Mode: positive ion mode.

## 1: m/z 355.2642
(81.070, 10) "C6H9+"
(84.960, 15)
(93.070, 6) "C7H9+"
(95.086, 8) "C7H11+"
(105.071, 7) "C8H9+"
(121.102, 6) "C9H13+"
(133.101, 6) "C10H13+"
(145.101, 10) "C11H13+"
(147.117, 13) "C11H15+"
(159.117, 21) "C12H15+"
(161.133, 12) "C12H17+"
(165.055, 8)
(173.133, 7) "C13H17+"
(199.149, 8) "C15H19+"
(213.165, 6)
(216.950, 13)
(232.928, 22)
(234.963, 10)
(235.963, 8)
(250.939, 10)
(337.253, 18) "C24H33O+"
(355.264, 100) "C24H35O2+ (precursor)"
-> The ion is C24H35O2+. Class: Steroids and steroid derivatives. (p = 0.95). RT = 14 s

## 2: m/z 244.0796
(70.066, 39) "C4H8N+"
(72.081, 6) "C4H10N+"
(84.045, 3) "C4H6NO+"
(84.081, 37) "C5H10N+"
(86.097, 9) "C5H12N+"
(101.108, 6)
(112.051, 13)
(116.071, 5) "C5H10NO2+"
(124.037, 1)
(129.102, 15)
(130.086, 8) "C6H12NO2+"
(143.032, 1)
(147.076, 2)
(147.113, 15)
(152.071, 2) "C8H10NO2+"
(179.993, 3)
(209.128, 3)
(226.069, 15) "C8H13NNaO5+"
(226.155, 6)
(227.103, 2)
(227.139, 3)
(244.079, 100) "C8H15NNaO6+ (precursor)"
-> Likely formula C8H15NO6 ([M+Na]+, ion C8H15NNaO6+). This scan alone may not settle the call. (p = 0.82). RT = 25 s.
Ranked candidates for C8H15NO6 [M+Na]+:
  N-acetylglucosamine, CC(=O)NC1C(O)OC(CO)C(O)C1O (0.20)
  CN(C=O)C1C(O)OC(CO)C(O)C1O (0.11)
  N-Acetyl-D-Mannosamine, CC(=O)NC(C=O)C(O)C(O)C(O)CO (0.07)
  not listed (0.62)

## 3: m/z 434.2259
(70.066, 81) "C4H8N+"
(72.082, 61) "C4H10N+"
(84.081, 17) "C5H10N+"
(86.097, 14) "C5H12N+"
(112.087, 31) "C5H10N3+"
(127.087, 38) "C6H11N2O+"
(169.097, 100) "C8H13N2O2+"
(175.119, 16) "C6H15N4O2+"
(201.070, 70)
(211.108, 22) "C10H15N2O3+"
(214.107, 15) "C10H16NO4+"
(232.118, 29) "C10H18NO5+"
(272.173, 30) "C11H22N5O3+"
(306.131, 14) "C11H20N3O7+"
(314.182, 28)
(323.157, 34) "C11H23N4O7+"
(326.183, 20)
(337.172, 30) "C12H25N4O7+"
(339.155, 26) "C16H23N2O6+"
(392.179, 14) "C14H26N5O8+"
(398.204, 29) "C17H28N5O6+"
(416.172, 18)
-> Likely formula C17H31N5O8 ([M+H]+, ion C17H32N5O8+). Class: Carboxylic acids and derivatives. This scan alone may not settle the call. (p = 0.86). RT = 23 s

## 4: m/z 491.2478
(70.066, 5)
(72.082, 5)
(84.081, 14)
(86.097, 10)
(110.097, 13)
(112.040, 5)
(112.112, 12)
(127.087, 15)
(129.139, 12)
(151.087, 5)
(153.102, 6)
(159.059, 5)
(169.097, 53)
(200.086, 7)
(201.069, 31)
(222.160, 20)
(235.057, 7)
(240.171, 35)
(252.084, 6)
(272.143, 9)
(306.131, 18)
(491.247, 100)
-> Tentative formulas, best first: C28H35N4O2S+ (100% of fragment height). Small ions: 169.097 C8H13N2O2+, 151.087 C8H11N2O+, 129.139 C7H17N2+, 127.087 C6H11N2O+, 112.112 C7H14N+, 112.040 C5H6NO2+, 110.097 C7H12N+, 86.097 C5H12N+, 84.081 C5H10N+, 72.082 C4H10N+, 70.066 C4H8N+. Possible markers: 86.097 (leucine or isoleucine immonium), 84.081 (lysine or pipecolate immonium). RT = 24 s

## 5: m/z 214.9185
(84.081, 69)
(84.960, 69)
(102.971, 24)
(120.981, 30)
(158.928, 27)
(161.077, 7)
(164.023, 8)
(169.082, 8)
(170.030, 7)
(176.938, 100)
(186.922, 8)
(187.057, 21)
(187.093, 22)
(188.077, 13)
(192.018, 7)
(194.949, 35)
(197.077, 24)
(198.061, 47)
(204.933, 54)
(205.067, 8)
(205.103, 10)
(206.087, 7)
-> Likely inorganic or metal-containing ion. This scan alone may not settle the call. (p = 0.78). RT = 16 s

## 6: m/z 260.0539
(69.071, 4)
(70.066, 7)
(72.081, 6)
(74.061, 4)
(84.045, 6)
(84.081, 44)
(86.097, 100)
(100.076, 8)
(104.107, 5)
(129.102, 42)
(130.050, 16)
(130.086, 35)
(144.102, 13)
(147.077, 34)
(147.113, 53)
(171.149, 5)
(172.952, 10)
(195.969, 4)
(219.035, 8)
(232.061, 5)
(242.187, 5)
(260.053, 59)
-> Small ions: 130.050 C5H8NO3+, 104.107 C5H14NO+, 100.076 C5H10NO+, 84.045 C4H6NO+, 72.081 C4H10N+, 70.066 C4H8N+. RT = 19 s

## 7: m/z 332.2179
(72.082, 57) "C4H10N+"
(84.045, 6) "C4H6NO+"
(85.029, 3)
(86.097, 100) "C5H12N+"
(102.055, 25) "C4H8NO2+"
(132.102, 10) "C6H14NO2+"
(155.082, 15) "C7H11N2O2+"
(169.098, 4) "C8H13N2O2+"
(173.092, 39) "C7H13N2O3+"
(185.165, 40) "C10H21N2O+"
(187.108, 11) "C8H15N2O3+"
(197.129, 6) "C10H17N2O2+"
(199.181, 8) "C11H23N2O+"
(201.087, 33) "C8H13N2O4+"
(213.076, 4)
(213.160, 15) "C11H21N2O2+"
(215.104, 8) "C9H15N2O4+"
(215.139, 15) "C10H19N2O3+"
(233.113, 5) "C9H17N2O5+"
(233.150, 3)
(243.134, 12) "C11H19N2O4+"
(314.207, 4) "C15H28N3O4+"
-> Likely formula C15H29N3O5 ([M+H]+, ion C15H30N3O5+). Class: Polypeptides. (p = 0.94). RT = 42 s.
Ranked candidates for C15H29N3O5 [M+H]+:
  Ile-Ile-Ser, CCC(C)C(N)C(=O)NC(C(=O)NC(CO)C(=O)O)C(C)CC (0.09)
  Ile-Leu-Ser, CCC(C)C(N)C(=O)NC(CC(C)C)C(=O)NC(CO)C(=O)O (0.08)
  Leu-Ile-Ser, CCC(C)C(NC(=O)C(N)CC(C)C)C(=O)NC(CO)C(=O)O (0.07)
  Leu-Leu-Ser, CC(C)CC(N)C(=O)NC(CC(C)C)C(=O)NC(CO)C(=O)O (0.05)
  not listed (0.71)

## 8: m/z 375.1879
(70.066, 11) "C4H8N+"
(72.082, 33) "C4H10N+"
(84.045, 37) "C4H6NO+"
(84.081, 12) "C5H10N+"
(86.097, 100) "C5H12N+"
(87.056, 15) "C3H7N2O+"
(102.055, 28) "C4H8NO2+"
(129.103, 14) "C6H13N2O+"
(130.087, 13) "C6H12NO2+"
(132.102, 33) "C6H14NO2+"
(143.118, 16) "C7H15N2O+"
(147.113, 16) "C6H15N2O2+"
(181.061, 17) "C8H9N2O3+"
(189.124, 10) "C8H17N2O3+"
(198.088, 10) "C8H12N3O3+"
(199.072, 17) "C8H11N2O4+"
(201.124, 11) "C9H17N2O3+"
(216.098, 25) "C8H14N3O4+"
(226.082, 33) "C9H12N3O4+"
(244.093, 34) "C9H14N3O5+"
(294.145, 18) "C14H20N3O4+"
(357.176, 9) "C15H25N4O6+"
-> Tentatively Asn-Glu-Ile, CCC(C)C(NC(=O)C(CCC(=O)O)NC(=O)C(N)CC(N)=O)C(=O)O or a related isomer (C15H26N4O7, [M+H]+). Class: Polypeptides. (p = 0.52). RT = 43 s.
Ranked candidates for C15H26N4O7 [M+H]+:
  Asn-Glu-Ile, CCC(C)C(NC(=O)C(CCC(=O)O)NC(=O)C(N)CC(N)=O)C(=O)O (0.34)
  Asn-Glu-Leu, CC(C)CC(NC(=O)C(CCC(=O)O)NC(=O)C(N)CC(N)=O)C(=O)O (0.03)
  not listed (0.63)

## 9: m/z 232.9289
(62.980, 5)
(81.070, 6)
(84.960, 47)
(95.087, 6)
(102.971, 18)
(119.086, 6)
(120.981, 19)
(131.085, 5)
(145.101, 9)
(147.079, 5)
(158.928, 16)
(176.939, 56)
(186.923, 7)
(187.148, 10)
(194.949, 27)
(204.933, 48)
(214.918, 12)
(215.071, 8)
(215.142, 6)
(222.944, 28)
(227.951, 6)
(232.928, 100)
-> Likely inorganic or metal-containing ion. (p = 0.80). RT = 11 s

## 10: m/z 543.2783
(70.066, 81) "C4H8N+"
(84.081, 7) "C5H10N+"
(86.097, 24) "C5H12N+"
(129.102, 9) "C6H13N2O+"
(141.103, 5) "C7H13N2O+"
(170.045, 6) "C7H8NO4+"
(184.108, 5) "C8H14N3O2+"
(186.086, 5)
(187.072, 12) "C7H11N2O4+"
(204.098, 20) "C7H14N3O4+"
(212.103, 38) "C9H14N3O3+"
(213.088, 5) "C10H9N6+"
(215.139, 8) "C10H19N2O3+"
(226.120, 5) "C10H16N3O3+"
(243.132, 5)
(244.165, 5) "C11H22N3O3+"
(284.123, 17)
(301.116, 5)
(301.151, 100)
(309.796, 5)
(309.834, 15)
(543.278, 12) "C23H39N6O9+ (precursor)"
-> Likely formula C23H38N6O9 ([M+H]+, ion C23H39N6O9+). (p = 0.89). RT = 45 s

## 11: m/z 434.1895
(70.066, 8) "C4H8N+"
(72.081, 15) "C4H10N+"
(84.081, 3) "C5H10N+"
(86.097, 4) "C5H12N+"
(112.040, 4) "C5H6NO2+"
(112.112, 4) "C7H14N+"
(127.087, 13) "C6H11N2O+"
(151.087, 3) "C8H11N2O+"
(159.059, 3) "C6H11N2OS+"
(169.097, 31) "C8H13N2O2+"
(183.113, 4) "C9H15N2O2+"
(201.069, 20)
(235.057, 4)
(240.171, 4) "C12H22N3O2+"
(257.197, 5) "C12H25N4O2+"
(266.099, 3) "C9H20N3O2S2+"
(272.143, 3) "C12H22N3O2S+"
(306.130, 6) "C12H24N3O2S2+"
(323.157, 10) "C12H27N4O2S2+"
(392.178, 4) "C15H30N5O3S2+"
(416.178, 7) "C17H30N5O3S2+"
(434.188, 100) "C17H32N5O4S2+ (precursor)"
-> Likely formula C17H31N5O4S2 ([M+H]+, ion C17H32N5O4S2+). Class: Carboxylic acids and derivatives. (p = 0.87). RT = 30 s

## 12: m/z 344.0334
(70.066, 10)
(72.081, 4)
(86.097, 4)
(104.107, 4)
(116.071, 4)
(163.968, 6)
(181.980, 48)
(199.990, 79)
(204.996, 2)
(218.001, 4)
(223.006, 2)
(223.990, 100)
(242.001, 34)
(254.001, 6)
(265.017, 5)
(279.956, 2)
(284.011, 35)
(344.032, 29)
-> Precursor loses C2H4O2 to 284.011, C6H10O5 to 181.980. Small ions: 70.066 C4H8N+. RT = 20 s

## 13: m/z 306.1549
(60.082, 11) "C3H10N+"
(72.082, 4) "C4H10N+"
(74.061, 3)
(85.029, 8) "C4H5O2+"
(86.097, 3)
(87.045, 3)
(111.044, 10) "C6H7O2+"
(113.024, 5) "C5H5O3+"
(139.003, 9)
(145.050, 3)
(155.034, 14) "C7H7O4+"
(157.013, 15) "C6H5O5+"
(157.050, 7) "C7H9O4+"
(158.012, 3)
(183.029, 41)
(185.045, 12)
(185.081, 4) "C9H13O4+"
(200.023, 3)
(201.076, 7) "C9H13O5+"
(229.071, 93) "C10H13O6+"
(260.149, 4) "C12H22NO5+"
(306.155, 100) "C13H24NO7+ (precursor)"
-> Tentative composition C13H24NO7+. (p = 0.71). RT = 26 s

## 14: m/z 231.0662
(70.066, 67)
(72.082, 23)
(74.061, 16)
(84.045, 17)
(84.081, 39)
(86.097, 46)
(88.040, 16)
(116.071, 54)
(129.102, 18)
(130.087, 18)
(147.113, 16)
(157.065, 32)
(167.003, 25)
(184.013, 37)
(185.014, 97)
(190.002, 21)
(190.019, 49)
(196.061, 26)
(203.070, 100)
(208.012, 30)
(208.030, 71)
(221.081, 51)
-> Precursor loses CO to 203.070, C2H2O3 to 157.065. Small ions: 116.071 C5H10NO2+, 88.040 C3H6NO2+, 86.097 C5H12N+, 84.081 C5H10N+, 84.045 C4H6NO+, 74.061 C3H8NO+, 72.082 C4H10N+, 70.066 C4H8N+. Possible markers: 86.097 (leucine or isoleucine immonium), 84.081 (lysine or pipecolate immonium), 84.045 (glutamate or glutamine fragment). RT = 17 s

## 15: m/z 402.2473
(60.056, 7)
(70.066, 27) "C4H8N+"
(72.082, 20) "C4H10N+"
(84.045, 7) "C4H6NO+"
(86.097, 17) "C5H12N+"
(101.071, 7) "C4H9N2O+"
(112.087, 8) "C5H10N3+"
(115.087, 6) "C5H11N2O+"
(116.071, 16) "C5H10NO2+"
(138.091, 3) "C8H12NO+"
(155.118, 4) "C8H15N2O+"
(158.093, 24) "C6H12N3O2+"
(175.119, 50) "C6H15N4O2+"
(182.129, 20) "C9H16N3O+"
(183.113, 27) "C9H15N2O2+"
(200.140, 13) "C9H18N3O2+"
(210.124, 7) "C10H16N3O2+"
(228.135, 4) "C10H18N3O3+"
(367.210, 8) "C16H27N6O4+"
(384.235, 13) "C16H30N7O4+"
(385.219, 6) "C16H29N6O5+"
(402.246, 100) "C16H32N7O5+ (precursor)"
-> Tentatively glutaminylvalylarginine, CC(C)C(NC(=O)C(N)CCC(N)=O)C(=O)NC(CCCN=C(N)N)C(=O)O or a related isomer (C16H31N7O5, [M+H]+). Class: Polypeptides. (p = 0.67). RT = 34 s.
Ranked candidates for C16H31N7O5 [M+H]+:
  glutaminylvalylarginine, CC(C)C(NC(=O)C(N)CCC(N)=O)C(=O)NC(CCCN=C(N)N)C(=O)O (0.67)
  not listed (0.33)

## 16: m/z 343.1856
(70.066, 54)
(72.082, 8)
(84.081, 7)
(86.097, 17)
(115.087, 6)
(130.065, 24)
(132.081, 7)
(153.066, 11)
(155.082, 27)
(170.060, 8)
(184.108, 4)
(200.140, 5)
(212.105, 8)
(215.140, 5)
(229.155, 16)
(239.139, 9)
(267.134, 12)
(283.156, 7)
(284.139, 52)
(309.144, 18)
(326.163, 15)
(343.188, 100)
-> Small ions: 155.082 C7H11N2O2+, 153.066 C7H9N2O2+, 132.081 C9H10N+, 130.065 C9H8N+, 115.087 C5H11N2O+, 86.097 C5H12N+, 84.081 C5H10N+, 72.082 C4H10N+, 70.066 C4H8N+. Possible markers: 130.065 (indole methylene), 86.097 (leucine or isoleucine immonium), 70.066 (proline immonium). RT = 54 s

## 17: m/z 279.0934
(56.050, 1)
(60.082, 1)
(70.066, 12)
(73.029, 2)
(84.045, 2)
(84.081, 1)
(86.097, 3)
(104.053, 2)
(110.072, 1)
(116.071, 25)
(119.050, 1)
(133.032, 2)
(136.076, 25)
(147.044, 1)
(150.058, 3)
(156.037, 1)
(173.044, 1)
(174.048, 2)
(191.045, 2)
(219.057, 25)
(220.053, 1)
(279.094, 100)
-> Small ions: 136.076 C8H10NO+, 86.097 C5H12N+, 84.045 C4H6NO+, 73.029 C3H5O2+, 70.066 C4H8N+. Possible markers: 136.076 (tyrosine immonium), 70.066 (proline immonium). RT = 27 s

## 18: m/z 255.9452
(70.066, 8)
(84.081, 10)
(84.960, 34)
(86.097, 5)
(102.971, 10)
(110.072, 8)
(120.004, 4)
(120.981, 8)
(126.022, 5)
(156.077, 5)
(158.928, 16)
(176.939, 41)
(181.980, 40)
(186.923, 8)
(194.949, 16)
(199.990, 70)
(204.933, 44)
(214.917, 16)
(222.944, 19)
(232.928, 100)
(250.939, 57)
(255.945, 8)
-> Likely inorganic or metal-containing ion. (p = 0.80). RT = 16 s

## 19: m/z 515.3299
(60.056, 5)
(70.066, 31) "C4H8N+"
(72.081, 13) "C4H10N+"
(86.097, 77) "C5H12N+"
(112.088, 6) "C5H10N3+"
(115.087, 7) "C5H11N2O+"
(116.071, 8) "C5H10NO2+"
(127.087, 6) "C6H11N2O+"
(129.103, 6) "C6H13N2O+"
(131.118, 20) "C6H15N2O+"
(142.098, 8) "C6H12N3O+"
(155.082, 5) "C7H11N2O2+"
(158.093, 18) "C6H12N3O2+"
(175.119, 32) "C6H15N4O2+"
(183.113, 6) "C9H15N2O2+"
(187.144, 8) "C9H19N2O2+"
(225.124, 7) "C11H17N2O3+"
(242.150, 22) "C11H20N3O3+"
(244.165, 6) "C11H22N3O3+"
(257.161, 12) "C11H21N4O3+"
(301.188, 7) "C13H25N4O4+"
(515.330, 100) "C22H43N8O6+ (precursor)"
-> Likely formula C22H42N8O6 ([M+H]+, ion C22H43N8O6+). (p = 0.70). RT = 31 s

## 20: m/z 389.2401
(70.066, 8) "C4H8N+"
(72.082, 24) "C4H10N+"
(84.045, 20) "C4H6NO+"
(84.081, 46) "C5H10N+"
(86.097, 100) "C5H12N+"
(102.055, 14) "C4H8NO2+"
(129.066, 14) "C5H9N2O2+"
(129.103, 41) "C6H13N2O+"
(130.086, 58) "C6H12NO2+"
(132.102, 17) "C6H14NO2+"
(141.066, 10) "C6H9N2O2+"
(147.113, 66) "C6H15N2O2+"
(197.129, 28) "C10H17N2O2+"
(201.087, 7) "C8H13N2O4+"
(203.139, 7) "C9H19N2O3+"
(212.103, 9) "C9H14N3O3+"
(215.139, 34) "C10H19N2O3+"
(240.098, 7)
(243.134, 7) "C11H19N2O4+"
(260.197, 15) "C12H26N3O3+"
(371.230, 64) "C17H31N4O5+"
(389.240, 30) "C17H33N4O6+ (precursor)"
-> Tentatively glutamylleucyllysine, CC(C)CC(NC(=O)C(N)CCC(=O)O)C(=O)NC(CCCCN)C(=O)O or a related isomer (C17H32N4O6, [M+H]+). Class: Polypeptides. (p = 0.52). RT = 37 s.
Ranked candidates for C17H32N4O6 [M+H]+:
  glutamylleucyllysine, CC(C)CC(NC(=O)C(N)CCC(=O)O)C(=O)NC(CCCCN)C(=O)O (0.21)
  leucylglutamyllysine, CC(C)CC(N)C(=O)NC(CCC(=O)O)C(=O)NC(CCCCN)C(=O)O (0.09)
  glutamylisoleucyllysine, CCC(C)C(NC(=O)C(N)CCC(=O)O)C(=O)NC(CCCCN)C(=O)O (0.06)
  IEK, CCC(C)C(N)C(=O)NC(CCC(=O)O)C(=O)NC(CCCCN)C(=O)O (0.04)
  not listed (0.60)

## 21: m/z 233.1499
(56.050, 9) "C3H6N+"
(58.066, 3)
(72.082, 5) "C4H10N+"
(74.061, 100) "C3H8NO+"
(84.045, 3)
(86.097, 32) "C5H12N+"
(101.071, 5) "C4H9N2O+"
(132.102, 32) "C6H14NO2+"
(169.134, 3)
(187.144, 25) "C9H19N2O2+"
(215.139, 6) "C10H19N2O3+"
(233.150, 15) "C10H21N2O4+ (precursor)"
-> Likely formula C10H20N2O4 ([M+H]+, ion C10H21N2O4+). Class: Carboxylic acids and derivatives. (p = 0.99). RT = 34 s.
Ranked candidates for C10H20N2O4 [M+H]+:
  Threonylleucine, CC(C)CC(NC(=O)C(N)C(C)O)C(=O)O (0.30)
  Thr-Ile, CCC(C)C(NC(=O)C(N)C(C)O)C(=O)O (0.10)
  not listed (0.60)

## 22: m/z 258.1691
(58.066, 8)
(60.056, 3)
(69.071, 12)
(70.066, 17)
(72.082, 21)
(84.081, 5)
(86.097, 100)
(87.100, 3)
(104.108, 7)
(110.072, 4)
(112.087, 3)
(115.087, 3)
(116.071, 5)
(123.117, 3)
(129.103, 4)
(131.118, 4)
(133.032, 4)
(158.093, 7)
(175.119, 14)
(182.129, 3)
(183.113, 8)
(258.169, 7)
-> Small ions: 104.108 C5H14NO+, 86.097 C5H12N+, 72.082 C4H10N+, 70.066 C4H8N+, 69.071 C5H9+. Possible markers: 86.097 (leucine or isoleucine immonium), 70.066 (proline immonium). RT = 47 s

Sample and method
Sample origin: Mus musculus
Acquired on: Q Exactive
Material: feces
Dose: 0.3 uM
Treatment: spike-in Trp-CDCA
Genotype: ApoE knockout
Title: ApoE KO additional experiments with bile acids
